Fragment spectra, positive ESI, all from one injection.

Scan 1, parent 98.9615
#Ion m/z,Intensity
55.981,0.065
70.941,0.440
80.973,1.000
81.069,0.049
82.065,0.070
Reads as inorganic or metal-containing ion. Estimated probability 0.80.

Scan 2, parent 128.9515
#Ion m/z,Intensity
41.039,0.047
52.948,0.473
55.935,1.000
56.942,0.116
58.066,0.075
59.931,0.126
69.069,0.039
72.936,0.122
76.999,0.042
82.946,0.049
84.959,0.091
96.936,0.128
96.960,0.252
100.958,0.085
Reads as inorganic or metal-containing ion. Estimated probability 0.80.

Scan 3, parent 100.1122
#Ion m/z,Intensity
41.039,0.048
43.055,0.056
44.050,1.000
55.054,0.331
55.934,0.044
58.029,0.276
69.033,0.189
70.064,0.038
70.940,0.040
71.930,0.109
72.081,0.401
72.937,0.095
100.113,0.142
Ion formula probably C6H14N+. The call may need more than this one scan. Estimated probability 0.84.
Possible structures for C6H13N [M+H]+ (probability): CC1CCCCN1 (9%); Cyclohexylamine, NC1CCCCC1 (5%); something else (86%)
Peak assignments: 41.039 C3H5+; 43.055 C3H7+; 44.050 C2H6N+; 55.054 C4H7+; 72.081 C4H10N+; 100.113 C6H14N+ precursor

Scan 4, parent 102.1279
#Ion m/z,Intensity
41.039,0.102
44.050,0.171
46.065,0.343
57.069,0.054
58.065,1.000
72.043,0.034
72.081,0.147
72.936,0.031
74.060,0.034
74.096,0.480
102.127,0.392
[M+H]+ of C6H15N, probably Triethylamine, CCN(CC)CC. Class: Organonitrogen compounds. Estimated probability 0.80.
Possible structures for C6H15N [M+H]+ (probability): Triethylamine, CCN(CC)CC (80%); something else (20%)
Peak assignments: 41.039 C3H5+; 44.050 C2H6N+; 46.065 C2H8N+; 57.069 C4H9+; 58.065 C3H8N+; 72.081 C4H10N+; 74.096 C4H12N+; 102.127 C6H16N+ precursor

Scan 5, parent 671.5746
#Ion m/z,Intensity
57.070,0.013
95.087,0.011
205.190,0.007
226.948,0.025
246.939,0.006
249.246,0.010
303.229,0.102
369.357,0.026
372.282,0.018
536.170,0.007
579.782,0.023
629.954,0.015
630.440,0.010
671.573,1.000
Ion formula probably C47H75O2+.

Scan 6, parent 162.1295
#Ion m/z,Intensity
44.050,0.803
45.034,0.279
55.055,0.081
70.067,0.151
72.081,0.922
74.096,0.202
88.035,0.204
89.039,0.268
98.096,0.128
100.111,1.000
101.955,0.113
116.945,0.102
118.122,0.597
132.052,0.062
By mass alone: 100.111 C6H14N+, 89.039 C7H5+, 74.096 C4H12N+, 72.081 C4H10N+, 55.055 C4H7+, 44.050 C2H6N+. No confident formula. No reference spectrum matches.

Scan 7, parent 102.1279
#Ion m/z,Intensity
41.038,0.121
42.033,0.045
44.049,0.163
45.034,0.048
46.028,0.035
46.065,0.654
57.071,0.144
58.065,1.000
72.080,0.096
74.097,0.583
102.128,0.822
[M+H]+ of C6H15N, probably Triethylamine, CCN(CC)CC. Class: Organonitrogen compounds. Estimated probability 0.80.
Possible structures for C6H15N [M+H]+ (probability): Triethylamine, CCN(CC)CC (80%); something else (20%)
Peak assignments: 41.038 C3H5+; 44.049 C2H6N+; 46.065 C2H8N+; 57.071 C4H9+; 58.065 C3H8N+; 72.080 C4H10N+; 74.097 C4H12N+; 102.128 C6H16N+ precursor

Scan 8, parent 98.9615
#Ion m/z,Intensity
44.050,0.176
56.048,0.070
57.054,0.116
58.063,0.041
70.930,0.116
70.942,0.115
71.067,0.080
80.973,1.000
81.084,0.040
Reads as inorganic or metal-containing ion. Estimated probability 0.80.

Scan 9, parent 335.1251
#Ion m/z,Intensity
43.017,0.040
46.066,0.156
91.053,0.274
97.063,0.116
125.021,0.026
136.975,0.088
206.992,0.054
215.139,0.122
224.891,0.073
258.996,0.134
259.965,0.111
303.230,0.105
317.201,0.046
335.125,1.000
By mass alone: 91.053 C7H7+, 46.066 C2H8N+. No confident formula. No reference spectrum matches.

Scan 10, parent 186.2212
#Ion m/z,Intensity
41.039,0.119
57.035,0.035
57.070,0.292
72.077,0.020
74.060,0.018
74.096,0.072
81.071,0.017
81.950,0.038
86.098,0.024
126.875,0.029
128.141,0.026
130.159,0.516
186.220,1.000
Ion formula probably C12H28N+. The call may need more than this one scan. Estimated probability 0.83.
Peak assignments: 41.039 C3H5+; 57.070 C4H9+; 74.096 C4H12N+; 130.159 C8H20N+; 186.220 C12H28N+ precursor

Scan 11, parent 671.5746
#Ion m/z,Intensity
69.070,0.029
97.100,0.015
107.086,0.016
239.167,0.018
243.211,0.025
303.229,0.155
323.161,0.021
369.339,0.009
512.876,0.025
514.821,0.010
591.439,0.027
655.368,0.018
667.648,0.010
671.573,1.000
Tentatively the lipid CE 18:2 (C45H76O2, [M+Na]+). Estimated probability 0.56.
Peak assignments: 69.070 C5H9+; 243.211 C18H27+; 303.229 C18H32NaO2+; 671.573 C45H76NaO2+ precursor

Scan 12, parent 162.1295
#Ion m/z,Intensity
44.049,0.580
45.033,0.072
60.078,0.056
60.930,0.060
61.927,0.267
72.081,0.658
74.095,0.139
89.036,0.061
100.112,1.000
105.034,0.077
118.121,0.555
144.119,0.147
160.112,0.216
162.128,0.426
Neutral losses: H2O to 144.119. By mass alone: 160.112 C11H14N+, 100.112 C6H14N+, 72.081 C4H10N+, 44.049 C2H6N+. No confident formula. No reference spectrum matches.

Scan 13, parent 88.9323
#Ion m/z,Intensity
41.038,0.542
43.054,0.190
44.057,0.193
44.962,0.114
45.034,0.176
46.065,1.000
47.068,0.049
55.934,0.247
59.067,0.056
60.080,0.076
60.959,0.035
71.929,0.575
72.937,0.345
Probably not a sample metabolite as such: iron adduct ion, FeHO2+. Estimated probability 0.97.

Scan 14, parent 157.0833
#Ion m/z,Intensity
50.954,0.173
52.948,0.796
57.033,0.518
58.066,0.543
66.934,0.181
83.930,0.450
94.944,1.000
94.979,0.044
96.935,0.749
Reads as inorganic or metal-containing ion. A better scan would help confirm this. Estimated probability 0.78.

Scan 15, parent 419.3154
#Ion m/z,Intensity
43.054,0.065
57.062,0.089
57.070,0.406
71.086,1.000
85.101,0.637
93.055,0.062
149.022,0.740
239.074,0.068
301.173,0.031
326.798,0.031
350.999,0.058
Ion formula probably C26H43O4+. The call may need more than this one scan. Estimated probability 0.75.
Peak assignments: 43.054 C3H7+; 57.070 C4H9+; 71.086 C5H11+; 85.101 C6H13+; 93.055 C3H9O3+

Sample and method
Sample origin: Homo sapiens
MS platform: 6545 Q-TOF LC/MS
Study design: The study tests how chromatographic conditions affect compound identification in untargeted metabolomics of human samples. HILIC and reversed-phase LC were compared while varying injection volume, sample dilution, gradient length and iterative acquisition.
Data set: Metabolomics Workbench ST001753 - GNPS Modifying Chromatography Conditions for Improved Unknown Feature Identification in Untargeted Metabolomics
Keywords: GNPS
Repository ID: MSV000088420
